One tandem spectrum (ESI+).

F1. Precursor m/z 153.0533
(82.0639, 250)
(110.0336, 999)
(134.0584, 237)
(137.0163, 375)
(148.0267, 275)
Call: Small ions: 110.0336 C4H4N3O+. Retention time: 34 s.

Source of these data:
Organism: Homo sapiens
Acquired on: maXis
Study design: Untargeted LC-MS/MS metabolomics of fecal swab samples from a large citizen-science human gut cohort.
Material: feces
Extract: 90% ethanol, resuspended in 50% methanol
Study: AmericanGut3K dataset
